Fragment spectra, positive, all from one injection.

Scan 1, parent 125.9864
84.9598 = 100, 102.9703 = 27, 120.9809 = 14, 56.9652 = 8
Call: Probably not a sample metabolite as such: calcium adduct ion, CaC3H4NO2+. Elutes at 197 s.

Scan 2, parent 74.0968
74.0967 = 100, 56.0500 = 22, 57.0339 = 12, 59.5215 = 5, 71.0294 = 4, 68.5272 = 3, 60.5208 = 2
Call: Tentative composition C4H12N+. A better scan would help confirm this. Elutes at 198 s.

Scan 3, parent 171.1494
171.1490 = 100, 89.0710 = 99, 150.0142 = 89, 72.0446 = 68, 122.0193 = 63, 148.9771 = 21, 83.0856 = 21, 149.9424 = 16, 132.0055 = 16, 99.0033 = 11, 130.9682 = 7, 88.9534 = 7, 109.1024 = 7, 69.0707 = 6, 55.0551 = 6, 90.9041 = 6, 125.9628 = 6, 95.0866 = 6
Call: Composition C9H19N2O+; not identified further. A better scan would help confirm this. Elutes at 198 s.

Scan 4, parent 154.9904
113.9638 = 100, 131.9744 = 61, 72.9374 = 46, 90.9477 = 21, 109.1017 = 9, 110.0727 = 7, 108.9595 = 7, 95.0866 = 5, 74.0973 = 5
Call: Reads as inorganic or metal-containing ion. Elutes at 199 s.

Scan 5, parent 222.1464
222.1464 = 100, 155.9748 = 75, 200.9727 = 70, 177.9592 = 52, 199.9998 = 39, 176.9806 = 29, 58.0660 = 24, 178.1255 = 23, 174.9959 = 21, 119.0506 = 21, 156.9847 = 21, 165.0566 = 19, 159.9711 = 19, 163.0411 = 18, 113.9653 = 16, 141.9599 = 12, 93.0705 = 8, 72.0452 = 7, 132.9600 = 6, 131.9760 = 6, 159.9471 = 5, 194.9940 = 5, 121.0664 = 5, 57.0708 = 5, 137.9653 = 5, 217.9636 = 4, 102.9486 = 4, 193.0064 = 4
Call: Composition C11H21NNaO2+; not identified further. Another ion of the same compound would help confirm this. Some main peaks are unassigned, so the spectrum may be mixed. Elutes at 201 s.

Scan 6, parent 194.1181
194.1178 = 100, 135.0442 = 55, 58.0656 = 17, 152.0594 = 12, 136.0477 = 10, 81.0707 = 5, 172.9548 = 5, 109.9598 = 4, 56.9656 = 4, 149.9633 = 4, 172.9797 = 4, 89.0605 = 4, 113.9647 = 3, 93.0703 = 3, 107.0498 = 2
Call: Ion C11H16NO2+, likely [M+H]+ of C11H15NO2; structure open. Elutes at 202 s.
Fragment ions: 194.1178 = C11H16NO2+ precursor | 135.0442 = C8H7O2+ (C3H9N lost) | 107.0498 = C7H7O+ (C4H9NO lost) | 93.0703 = C7H9+ | 81.0707 = C6H9+ | 58.0656 = C3H8N+

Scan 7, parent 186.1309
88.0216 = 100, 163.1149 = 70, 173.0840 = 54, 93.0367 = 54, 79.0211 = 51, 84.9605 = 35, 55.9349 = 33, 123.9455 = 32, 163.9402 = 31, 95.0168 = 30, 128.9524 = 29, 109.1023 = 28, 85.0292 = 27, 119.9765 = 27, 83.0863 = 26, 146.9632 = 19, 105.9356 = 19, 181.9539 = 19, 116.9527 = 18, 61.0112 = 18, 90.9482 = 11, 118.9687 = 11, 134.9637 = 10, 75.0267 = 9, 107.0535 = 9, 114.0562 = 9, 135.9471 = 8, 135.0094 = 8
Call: Tentative composition C10H20NS+. Some main peaks are unassigned, so the spectrum may be mixed. Elutes at 205 s.

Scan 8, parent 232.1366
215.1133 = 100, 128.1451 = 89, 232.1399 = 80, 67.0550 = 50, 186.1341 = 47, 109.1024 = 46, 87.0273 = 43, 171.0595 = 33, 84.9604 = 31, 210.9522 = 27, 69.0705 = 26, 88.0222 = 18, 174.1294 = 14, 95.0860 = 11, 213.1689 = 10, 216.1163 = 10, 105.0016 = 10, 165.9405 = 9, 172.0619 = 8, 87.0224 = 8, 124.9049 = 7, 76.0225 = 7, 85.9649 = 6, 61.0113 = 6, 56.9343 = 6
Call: Composition C11H22NO2S+; not identified further. A better scan would help confirm this. Elutes at 207 s.

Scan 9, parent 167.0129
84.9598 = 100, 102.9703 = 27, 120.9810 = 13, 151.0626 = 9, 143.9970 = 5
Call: Reads as inorganic or metal-containing ion. Elutes at 209 s.

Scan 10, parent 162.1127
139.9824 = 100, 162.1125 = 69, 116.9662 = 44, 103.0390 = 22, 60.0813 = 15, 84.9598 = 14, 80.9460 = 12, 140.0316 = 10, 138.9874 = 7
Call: Composition C7H16NO3+; not identified further. Some main peaks are unassigned, so the spectrum may be mixed. Elutes at 209 s.

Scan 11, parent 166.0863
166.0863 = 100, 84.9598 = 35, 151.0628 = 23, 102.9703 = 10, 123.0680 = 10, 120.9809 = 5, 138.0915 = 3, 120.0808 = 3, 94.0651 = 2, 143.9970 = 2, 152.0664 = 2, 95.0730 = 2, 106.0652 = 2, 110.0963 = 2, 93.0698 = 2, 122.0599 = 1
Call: Ion C9H12NO2+, likely [M+H]+ of C9H11NO2; structure open. Elutes at 210 s.

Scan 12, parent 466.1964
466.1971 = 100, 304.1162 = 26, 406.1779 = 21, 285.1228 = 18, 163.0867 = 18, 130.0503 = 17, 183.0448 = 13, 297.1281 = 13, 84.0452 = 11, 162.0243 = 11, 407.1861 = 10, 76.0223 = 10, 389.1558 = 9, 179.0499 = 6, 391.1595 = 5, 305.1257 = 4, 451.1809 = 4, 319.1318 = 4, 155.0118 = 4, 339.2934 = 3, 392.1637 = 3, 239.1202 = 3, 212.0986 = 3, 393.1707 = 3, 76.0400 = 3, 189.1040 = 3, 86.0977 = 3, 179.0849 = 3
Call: Ion C25H28N3O6+, likely [M+H]+ of C25H27N3O6; structure open. Class: Tetrapyrroles and derivatives. Elutes at 211 s.
Fragment ions: 466.1971 = C25H28N3O6+ precursor | 406.1779 = C23H24N3O4+ (C2H4O2 lost) | 393.1707 = C24H25O5+ (CH3N3O lost) | 392.1637 = C22H22N3O4+ (C3H6O2 lost) | 389.1558 = C19H23N3O6+• | 305.1257 = C16H19NO5+• | 304.1162 = C16H18NO5+ | 297.1281 = C22H17O+ | 285.1228 = C16H17N2O3+ | 183.0448 = C12H7O2+ | 179.0849 = C14H11+ | 179.0499 = C13H7O+ | 163.0867 = C9H11N2O+ | 130.0503 = C5H8NO3+ | 86.0977 = C5H12N+ | 84.0452 = C4H6NO+ | 76.0400 = C2H6NO2+
Structure candidates for C25H27N3O6 [M+H]+, most likely first: 28% Uroerythrin, C=CC1=C(C)C(=O)N=C1C=c1[nH]c(=Cc2[nH]c(O)c(C)c2CCC(=O)O)c(CCC(=O)O)c1C | 25% C=CC1=C(C)C(=Cc2[nH]c(C=C3NC(=O)C(C)=C3CCC(=O)O)c(CCC(=O)O)c2C)NC1=O | 47% other

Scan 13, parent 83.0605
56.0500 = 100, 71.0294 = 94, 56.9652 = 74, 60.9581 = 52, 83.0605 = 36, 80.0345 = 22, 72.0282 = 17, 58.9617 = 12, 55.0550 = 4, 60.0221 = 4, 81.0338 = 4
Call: Tentative composition C4H7N2+. This spectrum alone may not be enough to confirm it. Some main peaks are unassigned, so the spectrum may be mixed. Elutes at 212 s.

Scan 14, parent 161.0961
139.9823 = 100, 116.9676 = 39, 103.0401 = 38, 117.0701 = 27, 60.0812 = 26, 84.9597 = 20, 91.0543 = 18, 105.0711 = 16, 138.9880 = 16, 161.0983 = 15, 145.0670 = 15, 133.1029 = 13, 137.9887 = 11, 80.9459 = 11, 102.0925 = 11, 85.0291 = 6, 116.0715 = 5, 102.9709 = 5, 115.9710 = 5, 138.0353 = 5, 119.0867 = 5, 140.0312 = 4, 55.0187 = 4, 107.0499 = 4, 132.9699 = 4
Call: Tentative composition C11H13O+. Possibly formed in the source. Some main peaks are unassigned, so the spectrum may be mixed. Elutes at 215 s.

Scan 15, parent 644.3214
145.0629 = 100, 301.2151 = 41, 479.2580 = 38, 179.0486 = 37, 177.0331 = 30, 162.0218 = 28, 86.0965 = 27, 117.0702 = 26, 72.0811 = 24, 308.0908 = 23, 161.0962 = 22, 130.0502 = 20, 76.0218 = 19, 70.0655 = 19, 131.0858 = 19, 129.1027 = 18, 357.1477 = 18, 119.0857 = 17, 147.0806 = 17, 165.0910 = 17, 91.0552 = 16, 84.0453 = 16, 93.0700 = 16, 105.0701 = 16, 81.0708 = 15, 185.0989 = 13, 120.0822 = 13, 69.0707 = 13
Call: Ion C30H50N3O10S+, likely [M+H]+ of C30H49N3O10S; structure open. Class: Carboxylic acids and derivatives. Elutes at 216 s.
Fragment ions: 357.1477 = C16H25N2O5S+ | 185.0989 = C10H17OS+ | 165.0910 = C10H13O2+ | 162.0218 = C5H8NO3S+ | 161.0962 = C11H13O+ | 147.0806 = C10H11O+ | 145.0629 = C8H7N3+• | 131.0858 = C10H11+ | 130.0502 = C5H8NO3+ | 129.1027 = C6H13N2O+ | 119.0857 = C9H11+ | 117.0702 = C9H9+ | 105.0701 = C8H9+ | 93.0700 = C7H9+ | 91.0552 = C7H7+ | 86.0965 = C5H12N+ | 84.0453 = C4H6NO+ | 81.0708 = C6H9+ | 76.0218 = C2H6NS+ | 72.0811 = C4H10N+ | 70.0655 = C4H8N+ | 69.0707 = C5H9+
Structure candidates for C30H49N3O10S [M+H]+, most likely first: 42% CCCCCC=CCC(O)C(C=CC(O)CC=CCCCC(=O)O)SCC(NC(=O)CCC(N)C(=O)O)C(=O)NCC(=O)O | 4% hepoxilin A3-C (14R), CCCCCC(O)C(C=CC(O)CC=CCC=CCCCC(=O)O)SCC(NC(=O)CCC(N)C(=O)O)C(=O)NCC(=O)O | 4% S-(Prostaglanding A1)-glutathione, CCCCCC(O)C=CC1C(SCC(NC(=O)CCC(N)C(=O)O)C(=O)NCC(=O)O)CC(=O)C1CCCCCCC(=O)O | 4% 11,12-dihydro-(12R)-hydroxyleukotriene C4, CCCCCC=CCC(O)CC=CC=CC(SCC(NC(=O)CCC(N)C(=O)O)C(=O)NCC(=O)O)C(O)CCCC(=O)O | 46% other

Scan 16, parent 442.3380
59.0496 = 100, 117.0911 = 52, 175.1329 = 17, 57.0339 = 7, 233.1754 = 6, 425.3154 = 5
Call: [M+NH4]+ of C21H44O8, probably PPG (7), CC(O)COC(C)COC(C)COC(C)COC(C)COC(C)COC(C)CO. Class: Organooxygen compounds. Elutes at 216 s.
Fragment ions: 233.1754 = C12H25O4+ | 175.1329 = C9H19O3+ | 117.0911 = C6H13O2+ | 59.0496 = C3H7O+ | 57.0339 = C3H5O+
Structure candidates for C21H44O8 [M+NH4]+, most likely first: 86% PPG (7), CC(O)COC(C)COC(C)COC(C)COC(C)COC(C)COC(C)CO | 3% CC(O)COCC(C)OCC(C)OCC(C)OCC(C)OCC(C)OCC(C)O | 11% other

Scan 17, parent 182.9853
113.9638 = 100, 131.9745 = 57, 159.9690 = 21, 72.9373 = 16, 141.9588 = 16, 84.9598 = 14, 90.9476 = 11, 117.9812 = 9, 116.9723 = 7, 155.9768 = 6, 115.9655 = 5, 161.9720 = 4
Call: Reads as inorganic or metal-containing ion. Elutes at 217 s.

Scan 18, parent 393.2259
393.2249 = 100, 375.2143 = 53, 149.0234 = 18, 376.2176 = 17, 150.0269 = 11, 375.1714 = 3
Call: Tentative composition C20H34NaO6+. Elutes at 218 s.
Fragment ions: 393.2249 = C20H34NaO6+ precursor | 375.2143 = C20H32NaO5+ (H2O lost) | 149.0234 = C8H5O3+

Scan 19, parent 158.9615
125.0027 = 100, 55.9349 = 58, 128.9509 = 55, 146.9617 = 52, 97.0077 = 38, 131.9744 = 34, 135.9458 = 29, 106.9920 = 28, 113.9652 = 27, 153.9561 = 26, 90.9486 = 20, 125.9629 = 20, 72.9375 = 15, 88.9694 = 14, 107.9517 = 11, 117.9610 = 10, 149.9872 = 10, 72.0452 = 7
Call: Reads as inorganic or metal-containing ion. Elutes at 219 s.

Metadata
Species: Mus musculus
Instrument: Q-Exactive
Preparation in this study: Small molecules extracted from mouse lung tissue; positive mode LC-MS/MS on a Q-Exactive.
Time: 6 weeks
Treatment: intermittent hypoxia/hypercapnia (IHH)
Medium: high-fat diet
Material: lung tissue
Setting: In chamber
Latitude and longitude as deposited: 32.84 N, 117.26 W
Genotype: LDLR knockout
Method: positive mode LC-MS/MS, Q-Exactive
Title: Mouse Lung Tissue Extract
MassIVE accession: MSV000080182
